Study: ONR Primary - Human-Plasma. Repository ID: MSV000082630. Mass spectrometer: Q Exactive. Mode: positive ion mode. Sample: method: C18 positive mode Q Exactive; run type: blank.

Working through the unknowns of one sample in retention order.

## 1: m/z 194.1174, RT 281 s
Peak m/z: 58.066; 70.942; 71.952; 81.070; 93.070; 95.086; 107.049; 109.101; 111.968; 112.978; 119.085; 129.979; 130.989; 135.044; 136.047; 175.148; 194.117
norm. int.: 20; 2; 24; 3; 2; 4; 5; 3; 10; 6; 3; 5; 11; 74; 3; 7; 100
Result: Ion C11H16NO2+, likely [M]+ of C11H16NO2; structure open.
Assigned peaks: 58.066 C3H8N+; 81.070 C6H9+; 95.086 C7H11+ (C4H5NO2 lost); 107.049 C7H7O+ (C4H9NO lost); 135.044 C8H7O2+ (C3H9N lost); 194.117 C11H16NO2+ precursor
Candidates for C11H16NO2 [M]+, with the chance of each: (4-carboxyphenyl)methyl-trimethylazanium, C[N+](C)(C)Cc1ccc(C(=O)O)cc1 0.48; (3-carboxyphenyl)methyl-trimethylazanium, C[N+](C)(C)Cc1cccc(C(=O)O)c1 0.03; other 0.49

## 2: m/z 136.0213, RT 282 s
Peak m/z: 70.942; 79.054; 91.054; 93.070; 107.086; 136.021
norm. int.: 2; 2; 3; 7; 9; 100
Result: Tentative composition C7H6NS+.

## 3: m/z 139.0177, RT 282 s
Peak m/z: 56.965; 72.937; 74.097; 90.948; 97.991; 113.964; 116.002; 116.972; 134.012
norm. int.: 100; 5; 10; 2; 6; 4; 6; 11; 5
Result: Likely inorganic or metal-containing ion.

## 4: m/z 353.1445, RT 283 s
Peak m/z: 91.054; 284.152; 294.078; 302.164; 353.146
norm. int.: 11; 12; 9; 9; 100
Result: Ion formula C25H22P+; adduct and structure open. A better scan would help confirm this.

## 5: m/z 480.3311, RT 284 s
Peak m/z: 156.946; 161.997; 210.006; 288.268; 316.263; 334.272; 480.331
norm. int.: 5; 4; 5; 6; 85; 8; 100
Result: Tentative composition C27H46NO6+. A better scan would help confirm this.
Assigned peaks: 288.268 C20H34N+; 316.263 C21H34NO+; 480.331 C27H46NO6+ precursor

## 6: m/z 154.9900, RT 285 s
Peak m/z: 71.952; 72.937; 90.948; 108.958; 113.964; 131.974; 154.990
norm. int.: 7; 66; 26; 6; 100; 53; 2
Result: Likely inorganic or metal-containing ion.

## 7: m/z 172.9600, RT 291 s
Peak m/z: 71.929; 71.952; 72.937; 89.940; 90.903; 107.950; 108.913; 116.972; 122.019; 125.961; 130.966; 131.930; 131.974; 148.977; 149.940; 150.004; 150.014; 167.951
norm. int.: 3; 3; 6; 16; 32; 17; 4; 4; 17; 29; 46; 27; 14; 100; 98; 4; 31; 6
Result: Likely inorganic or metal-containing ion.

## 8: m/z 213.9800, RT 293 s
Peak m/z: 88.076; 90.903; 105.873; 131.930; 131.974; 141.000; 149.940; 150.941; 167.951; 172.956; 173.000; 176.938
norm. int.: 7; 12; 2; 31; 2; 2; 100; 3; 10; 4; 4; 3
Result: Likely inorganic or metal-containing ion.
